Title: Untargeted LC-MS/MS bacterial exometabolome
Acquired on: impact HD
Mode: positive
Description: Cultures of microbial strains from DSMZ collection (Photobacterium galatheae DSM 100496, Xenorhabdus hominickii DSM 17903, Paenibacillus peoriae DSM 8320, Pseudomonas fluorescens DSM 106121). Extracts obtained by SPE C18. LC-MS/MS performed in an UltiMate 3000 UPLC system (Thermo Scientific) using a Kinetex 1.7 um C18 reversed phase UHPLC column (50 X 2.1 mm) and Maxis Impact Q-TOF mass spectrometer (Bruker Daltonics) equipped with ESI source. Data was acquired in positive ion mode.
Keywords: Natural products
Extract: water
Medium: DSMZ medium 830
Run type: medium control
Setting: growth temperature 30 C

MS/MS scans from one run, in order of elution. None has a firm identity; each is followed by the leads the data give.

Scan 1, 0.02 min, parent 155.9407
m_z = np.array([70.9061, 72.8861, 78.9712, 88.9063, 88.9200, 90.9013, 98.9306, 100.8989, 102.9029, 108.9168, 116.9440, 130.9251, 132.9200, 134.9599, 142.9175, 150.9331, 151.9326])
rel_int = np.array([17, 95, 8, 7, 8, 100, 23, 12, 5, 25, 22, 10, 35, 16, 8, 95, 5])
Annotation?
Likely inorganic or metal-containing ion.

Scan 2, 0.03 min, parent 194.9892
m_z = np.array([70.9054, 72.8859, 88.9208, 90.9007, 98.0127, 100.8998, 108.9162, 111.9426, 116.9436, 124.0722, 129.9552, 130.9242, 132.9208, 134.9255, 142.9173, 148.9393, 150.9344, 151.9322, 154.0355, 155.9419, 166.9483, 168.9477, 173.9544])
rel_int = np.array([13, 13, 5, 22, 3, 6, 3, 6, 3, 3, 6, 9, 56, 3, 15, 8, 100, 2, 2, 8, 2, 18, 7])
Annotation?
Likely inorganic or metal-containing ion.

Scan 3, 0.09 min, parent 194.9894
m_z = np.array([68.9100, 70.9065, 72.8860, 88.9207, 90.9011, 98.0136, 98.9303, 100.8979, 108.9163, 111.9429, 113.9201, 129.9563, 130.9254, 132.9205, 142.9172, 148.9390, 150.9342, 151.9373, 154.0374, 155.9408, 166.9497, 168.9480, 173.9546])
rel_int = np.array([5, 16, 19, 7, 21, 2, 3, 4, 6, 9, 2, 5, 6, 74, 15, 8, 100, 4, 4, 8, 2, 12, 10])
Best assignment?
Likely inorganic or metal-containing ion.

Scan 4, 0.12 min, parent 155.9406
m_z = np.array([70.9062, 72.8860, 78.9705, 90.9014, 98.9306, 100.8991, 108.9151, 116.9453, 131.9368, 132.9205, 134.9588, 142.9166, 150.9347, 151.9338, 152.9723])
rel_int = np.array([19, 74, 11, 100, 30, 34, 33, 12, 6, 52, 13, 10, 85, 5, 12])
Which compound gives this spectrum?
Likely inorganic or metal-containing ion.

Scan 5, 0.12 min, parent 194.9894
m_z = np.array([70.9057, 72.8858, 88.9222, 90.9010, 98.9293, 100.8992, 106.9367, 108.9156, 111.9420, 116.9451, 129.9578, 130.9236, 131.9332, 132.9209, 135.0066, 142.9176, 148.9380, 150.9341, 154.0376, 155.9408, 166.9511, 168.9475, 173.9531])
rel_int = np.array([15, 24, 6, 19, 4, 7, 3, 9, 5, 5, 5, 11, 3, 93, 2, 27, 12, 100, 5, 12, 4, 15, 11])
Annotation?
Likely inorganic or metal-containing ion.

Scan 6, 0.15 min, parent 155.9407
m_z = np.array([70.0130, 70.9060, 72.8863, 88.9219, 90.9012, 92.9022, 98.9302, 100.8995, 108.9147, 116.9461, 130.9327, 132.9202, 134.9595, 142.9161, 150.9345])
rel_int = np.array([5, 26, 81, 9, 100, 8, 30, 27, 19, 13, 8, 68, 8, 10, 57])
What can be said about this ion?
Likely inorganic or metal-containing ion.

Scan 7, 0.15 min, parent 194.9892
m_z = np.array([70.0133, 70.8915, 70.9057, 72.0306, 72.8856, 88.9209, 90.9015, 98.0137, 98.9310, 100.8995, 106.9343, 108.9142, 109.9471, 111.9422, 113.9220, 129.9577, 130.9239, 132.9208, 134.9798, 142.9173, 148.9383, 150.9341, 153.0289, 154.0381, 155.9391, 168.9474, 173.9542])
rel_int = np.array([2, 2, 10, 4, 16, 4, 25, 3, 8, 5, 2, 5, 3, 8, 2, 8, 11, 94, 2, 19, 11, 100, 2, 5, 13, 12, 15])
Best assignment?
Likely inorganic or metal-containing ion.

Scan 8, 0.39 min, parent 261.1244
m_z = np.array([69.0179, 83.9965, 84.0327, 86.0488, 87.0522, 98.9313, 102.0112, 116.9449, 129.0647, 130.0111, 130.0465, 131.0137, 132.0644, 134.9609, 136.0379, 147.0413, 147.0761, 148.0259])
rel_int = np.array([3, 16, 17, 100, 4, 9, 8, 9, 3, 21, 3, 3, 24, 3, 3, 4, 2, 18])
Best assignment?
By mass alone: 132.0644 C5H10NO3+. Candidate ion formulas, none certain: C14H17N2O3+ 0.83. If right, neutral C14H16N2O3, [M+H]+. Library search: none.

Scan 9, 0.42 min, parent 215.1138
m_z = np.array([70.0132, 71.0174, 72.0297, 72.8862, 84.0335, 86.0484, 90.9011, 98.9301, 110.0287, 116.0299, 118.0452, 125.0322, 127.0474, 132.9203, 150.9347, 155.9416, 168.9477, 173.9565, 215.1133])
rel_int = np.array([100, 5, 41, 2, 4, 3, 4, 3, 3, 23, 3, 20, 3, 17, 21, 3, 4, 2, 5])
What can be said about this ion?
Likely inorganic or metal-containing ion. This scan alone may not settle the call.

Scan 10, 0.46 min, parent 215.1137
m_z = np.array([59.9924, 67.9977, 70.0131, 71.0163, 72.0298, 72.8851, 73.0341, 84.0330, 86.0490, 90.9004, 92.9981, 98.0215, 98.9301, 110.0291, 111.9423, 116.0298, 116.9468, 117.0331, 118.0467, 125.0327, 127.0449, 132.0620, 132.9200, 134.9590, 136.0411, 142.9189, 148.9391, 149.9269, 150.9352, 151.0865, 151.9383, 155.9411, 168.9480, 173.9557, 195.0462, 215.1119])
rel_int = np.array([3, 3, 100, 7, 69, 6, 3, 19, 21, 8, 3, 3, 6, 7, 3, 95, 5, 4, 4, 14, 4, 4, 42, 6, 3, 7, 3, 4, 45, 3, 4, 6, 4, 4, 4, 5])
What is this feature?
Likely inorganic or metal-containing ion. This scan alone may not settle the call.

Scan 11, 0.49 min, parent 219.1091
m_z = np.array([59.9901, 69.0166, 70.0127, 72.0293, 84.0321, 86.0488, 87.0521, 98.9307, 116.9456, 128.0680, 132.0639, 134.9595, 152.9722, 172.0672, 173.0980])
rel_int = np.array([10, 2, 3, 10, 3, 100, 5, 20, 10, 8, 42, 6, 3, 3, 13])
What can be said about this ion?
Candidate ion formulas, none certain: C7H15N4O4+ 0.22. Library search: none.

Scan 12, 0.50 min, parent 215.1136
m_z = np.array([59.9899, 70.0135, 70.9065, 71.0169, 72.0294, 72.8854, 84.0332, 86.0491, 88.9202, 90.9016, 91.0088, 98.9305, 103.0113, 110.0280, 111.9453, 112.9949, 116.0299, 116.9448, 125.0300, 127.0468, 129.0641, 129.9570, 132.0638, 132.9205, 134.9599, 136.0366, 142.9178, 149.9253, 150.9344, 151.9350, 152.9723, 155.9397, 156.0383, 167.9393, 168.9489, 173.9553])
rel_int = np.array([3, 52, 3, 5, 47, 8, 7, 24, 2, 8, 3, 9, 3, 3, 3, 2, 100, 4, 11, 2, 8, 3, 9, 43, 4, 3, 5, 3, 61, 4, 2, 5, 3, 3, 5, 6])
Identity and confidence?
Likely inorganic or metal-containing ion. This scan alone may not settle the call.

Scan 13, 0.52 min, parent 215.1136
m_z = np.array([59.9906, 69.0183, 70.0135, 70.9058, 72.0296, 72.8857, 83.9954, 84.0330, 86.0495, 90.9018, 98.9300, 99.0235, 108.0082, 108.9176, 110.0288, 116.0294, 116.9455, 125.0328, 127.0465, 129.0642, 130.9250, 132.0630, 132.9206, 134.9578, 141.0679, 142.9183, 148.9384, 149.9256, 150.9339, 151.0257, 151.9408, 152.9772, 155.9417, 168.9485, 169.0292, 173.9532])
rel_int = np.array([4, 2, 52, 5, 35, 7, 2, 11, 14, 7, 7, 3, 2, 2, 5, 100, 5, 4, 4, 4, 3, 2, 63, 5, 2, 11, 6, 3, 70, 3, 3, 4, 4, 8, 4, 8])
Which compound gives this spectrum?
Likely inorganic or metal-containing ion.

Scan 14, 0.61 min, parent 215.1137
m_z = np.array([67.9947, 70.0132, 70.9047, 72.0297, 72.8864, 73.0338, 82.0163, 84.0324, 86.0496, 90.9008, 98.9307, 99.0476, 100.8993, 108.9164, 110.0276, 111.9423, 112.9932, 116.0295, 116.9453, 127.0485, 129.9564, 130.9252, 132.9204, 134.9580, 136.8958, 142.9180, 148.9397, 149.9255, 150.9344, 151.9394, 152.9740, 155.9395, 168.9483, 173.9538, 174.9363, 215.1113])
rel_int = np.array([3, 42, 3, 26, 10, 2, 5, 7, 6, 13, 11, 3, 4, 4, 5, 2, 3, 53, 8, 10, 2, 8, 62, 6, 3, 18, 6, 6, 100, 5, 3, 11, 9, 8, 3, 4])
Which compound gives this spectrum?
Likely inorganic or metal-containing ion.

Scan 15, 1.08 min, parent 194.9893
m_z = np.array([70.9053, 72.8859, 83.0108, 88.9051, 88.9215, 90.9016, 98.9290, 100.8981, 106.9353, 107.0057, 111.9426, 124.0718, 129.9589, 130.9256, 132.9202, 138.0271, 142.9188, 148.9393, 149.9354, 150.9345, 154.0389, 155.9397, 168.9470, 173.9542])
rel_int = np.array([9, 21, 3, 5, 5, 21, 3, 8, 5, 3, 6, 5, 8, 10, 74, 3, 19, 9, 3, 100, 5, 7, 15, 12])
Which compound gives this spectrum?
Likely inorganic or metal-containing ion.

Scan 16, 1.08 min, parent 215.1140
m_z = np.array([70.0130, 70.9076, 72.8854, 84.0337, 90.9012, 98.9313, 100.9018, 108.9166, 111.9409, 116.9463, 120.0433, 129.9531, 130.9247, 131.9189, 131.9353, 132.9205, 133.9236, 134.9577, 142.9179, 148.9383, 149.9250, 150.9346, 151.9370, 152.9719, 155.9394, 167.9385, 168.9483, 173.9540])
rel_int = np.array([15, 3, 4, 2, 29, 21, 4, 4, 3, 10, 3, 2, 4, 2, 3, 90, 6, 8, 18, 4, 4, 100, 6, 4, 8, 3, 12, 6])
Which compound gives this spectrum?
Likely inorganic or metal-containing ion.
